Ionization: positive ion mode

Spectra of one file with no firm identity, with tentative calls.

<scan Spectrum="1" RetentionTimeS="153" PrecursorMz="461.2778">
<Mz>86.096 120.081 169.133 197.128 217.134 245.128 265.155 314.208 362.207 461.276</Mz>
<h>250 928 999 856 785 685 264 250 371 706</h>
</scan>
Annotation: Ranked ion formulas (unconfirmed): C24H37N4O5+, score 0.09. Small ions: 169.133 C9H17N2O+, 120.081 C8H10N+, 86.096 C5H12N+. Often a marker: 120.081 (phenylalanine immonium), 86.096 (leucine or isoleucine immonium); isomers are possible.

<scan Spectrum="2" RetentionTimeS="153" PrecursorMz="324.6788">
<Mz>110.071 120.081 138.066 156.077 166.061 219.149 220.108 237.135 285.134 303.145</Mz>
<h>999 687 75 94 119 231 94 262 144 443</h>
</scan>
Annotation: Small ions: 120.081 C8H10N+, 110.071 C5H8N3+. Often a marker: 120.081 (phenylalanine immonium), 110.071 (histidine immonium); isomers are possible.

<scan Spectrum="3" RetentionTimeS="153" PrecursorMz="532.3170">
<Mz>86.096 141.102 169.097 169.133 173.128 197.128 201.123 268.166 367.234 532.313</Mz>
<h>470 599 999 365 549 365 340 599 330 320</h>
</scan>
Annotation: Ranked ion formulas (unconfirmed): C32H42N3O4+, score 0.31. Small ions: 173.128 C8H17N2O2+, 169.133 C9H17N2O+, 169.097 C8H13N2O2+, 141.102 C7H13N2O+, 86.096 C5H12N+. Often a marker: 86.096 (leucine or isoleucine immonium); isomers are possible.

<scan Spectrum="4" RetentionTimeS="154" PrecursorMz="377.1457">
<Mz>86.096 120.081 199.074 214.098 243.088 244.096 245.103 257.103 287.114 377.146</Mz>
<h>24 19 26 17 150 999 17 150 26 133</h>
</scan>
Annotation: [M+H]+ of C17H20N4O6; best candidate, uncertain: Riboflavin, Cc1cc2nc3c(=O)[nH]c(=O)nc-3n(CC(O)C(O)C(O)CO)c2cc1C. This spectrum alone may not be enough to confirm it. Estimated probability 0.51.
Annotated peaks: 243.088: C12H11N4O2+; 244.096: C12H12N4O2+•; 257.103: C13H13N4O2+; 377.146: C17H21N4O6+ precursor
Structure candidates for C17H20N4O6 [M+H]+, most likely first: 51% Riboflavin, Cc1cc2nc3c(=O)[nH]c(=O)nc-3n(CC(O)C(O)C(O)CO)c2cc1C; 49% other

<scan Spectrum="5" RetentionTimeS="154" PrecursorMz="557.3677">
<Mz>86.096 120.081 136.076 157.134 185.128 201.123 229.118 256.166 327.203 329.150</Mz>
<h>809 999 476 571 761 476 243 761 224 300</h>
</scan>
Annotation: Ranked ion formulas (unconfirmed): C26H49N6O7+, score 0.10. Small ions: 157.134 C8H17N2O+, 136.076 C8H10NO+, 120.081 C8H10N+, 86.096 C5H12N+. Often a marker: 136.076 (tyrosine immonium), 120.081 (phenylalanine immonium), 86.096 (leucine or isoleucine immonium); isomers are possible.

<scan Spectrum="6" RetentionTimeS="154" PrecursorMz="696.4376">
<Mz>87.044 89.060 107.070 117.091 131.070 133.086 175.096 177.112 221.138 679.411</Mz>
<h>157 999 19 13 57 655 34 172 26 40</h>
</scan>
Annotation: Likely HO-PEG15-OH, OCCOCCOCCOCCOCCOCCOCCOCCOCCOCCOCCOCCOCCOCCOCCO (C30H62O16, [M+NH4]+). Likely class: Organooxygen compounds. Estimated probability 0.89.
Annotated peaks: 87.044: C4H7O2+; 89.060: C4H9O2+ from *CCOCCO; 131.070: C6H11O3+; 133.086: C6H13O3+ from *CCOCCOCCO; 177.112: C8H17O4+ from *CCOCCOCCOCCO
Structure candidates for C30H62O16 [M+NH4]+, most likely first: 89% HO-PEG15-OH, OCCOCCOCCOCCOCCOCCOCCOCCOCCOCCOCCOCCOCCOCCOCCO; 11% other

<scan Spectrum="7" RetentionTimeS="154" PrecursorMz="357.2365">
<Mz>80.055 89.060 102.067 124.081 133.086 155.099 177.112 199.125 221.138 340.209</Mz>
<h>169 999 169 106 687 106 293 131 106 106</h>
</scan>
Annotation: Mass differences fit NH3 to 340.209. Small ions: 133.086 C6H13O3+, 89.060 C4H9O2+. Often a marker: 133.086 (polyethylene glycol unit), 89.060 (polyethylene glycol unit); isomers are possible.

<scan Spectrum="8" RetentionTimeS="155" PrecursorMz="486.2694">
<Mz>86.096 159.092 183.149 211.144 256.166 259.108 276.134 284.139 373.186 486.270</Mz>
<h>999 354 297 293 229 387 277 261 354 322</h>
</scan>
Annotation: C25H36N5O5+; most likely C25H35N5O5 as [M+H]+. No structure assigned. Estimated probability 0.77.
Annotated peaks: 86.096: C5H12N+; 159.092: C10H11N2+; 183.149: C10H19N2O+; 211.144: C11H19N2O2+; 256.166: C12H22N3O3+; 259.108: C14H15N2O3+; 276.134: C14H18N3O3+; 284.139: C16H18N3O2+; 373.186: C19H25N4O4+; 486.270: C25H36N5O5+ precursor

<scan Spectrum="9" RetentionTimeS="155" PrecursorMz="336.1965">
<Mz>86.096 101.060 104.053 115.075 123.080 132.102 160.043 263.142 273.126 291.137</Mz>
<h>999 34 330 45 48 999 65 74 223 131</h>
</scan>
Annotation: Small ions: 132.102 C6H14NO2+, 86.096 C5H12N+. Often a marker: 86.096 (leucine or isoleucine immonium); isomers are possible.

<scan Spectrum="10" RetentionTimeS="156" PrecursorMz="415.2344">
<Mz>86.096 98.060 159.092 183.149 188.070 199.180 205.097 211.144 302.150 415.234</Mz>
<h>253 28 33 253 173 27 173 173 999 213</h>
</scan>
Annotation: Tentatively CC(C)CC(N)C(=O)N1CCCC1C(=O)NC(Cc1c[nH]c2ccccc12)C(=O)O or a related isomer (C22H30N4O4, [M+H]+). Likely class: Carboxylic acids and derivatives. Estimated probability 0.52.
Annotated peaks: 86.096: C5H12N+; 183.149: C10H19N2O+; 188.070: C11H10NO2+; 205.097: C11H13N2O2+; 211.144: C11H19N2O2+; 302.150: C16H20N3O3+; 415.234: C22H31N4O4+ precursor
Structure candidates for C22H30N4O4 [M+H]+, most likely first: 25% CC(C)CC(N)C(=O)N1CCCC1C(=O)NC(Cc1c[nH]c2ccccc12)C(=O)O; 18% CCC(C)C(N)C(=O)N1CCCC1C(=O)NC(Cc1c[nH]c2ccccc12)C(=O)O; 57% other

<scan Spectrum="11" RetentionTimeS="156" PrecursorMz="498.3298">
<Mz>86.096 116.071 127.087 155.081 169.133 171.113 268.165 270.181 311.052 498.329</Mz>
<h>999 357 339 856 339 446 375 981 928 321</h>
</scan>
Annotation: C24H44N5O6+; most likely C24H43N5O6 as [M+H]+. No structure assigned. Likely class: Polypeptides. This scan alone may not settle the call. Estimated probability 0.86.
Annotated peaks: 86.096: C5H12N+; 116.071: C5H10NO2+; 127.087: C6H11N2O+; 155.081: C7H11N2O2+; 169.133: C9H17N2O+; 171.113: C8H15N2O2+; 268.165: C13H22N3O3+; 270.181: C13H24N3O3+; 498.329: C24H44N5O6+ precursor

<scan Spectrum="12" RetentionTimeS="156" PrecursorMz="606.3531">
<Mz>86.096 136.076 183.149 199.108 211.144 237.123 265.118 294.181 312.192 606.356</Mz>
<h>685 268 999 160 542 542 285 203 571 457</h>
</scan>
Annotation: Ranked ion formulas (unconfirmed): C28H53N3O9P+, score 0.17; C35H48N3O6+, score 0.15. Small ions: 136.076 C8H10NO+, 86.096 C5H12N+. Often a marker: 136.076 (tyrosine immonium), 86.096 (leucine or isoleucine immonium); isomers are possible.

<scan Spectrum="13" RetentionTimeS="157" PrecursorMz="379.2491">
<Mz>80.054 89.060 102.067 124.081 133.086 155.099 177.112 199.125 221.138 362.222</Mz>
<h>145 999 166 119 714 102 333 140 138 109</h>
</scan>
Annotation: Best ion formula, uncertain: C22H35O5+. Estimated probability 0.74.

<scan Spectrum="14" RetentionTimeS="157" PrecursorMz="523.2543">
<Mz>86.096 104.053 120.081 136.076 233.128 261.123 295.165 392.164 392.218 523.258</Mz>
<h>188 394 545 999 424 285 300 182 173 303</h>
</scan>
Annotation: Best ion formula, uncertain: C23H40KN4O7+. This ion alone may not settle the call. Estimated probability 0.58.
Annotated peaks: 86.096: C5H12N+; 120.081: C8H10N+; 136.076: C8H10NO+; 233.128: C13H17N2O2+; 261.123: C14H17N2O3+; 295.165: C15H23N2O4+; 523.258: C23H40KN4O7+ precursor

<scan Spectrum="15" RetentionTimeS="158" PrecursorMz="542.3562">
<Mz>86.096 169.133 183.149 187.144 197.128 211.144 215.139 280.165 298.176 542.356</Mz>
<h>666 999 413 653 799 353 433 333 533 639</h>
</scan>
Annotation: Ranked ion formulas (unconfirmed): C26H48N5O7+, score 0.22. Small ions: 169.133 C9H17N2O+, 86.096 C5H12N+. Often a marker: 86.096 (leucine or isoleucine immonium); isomers are possible.
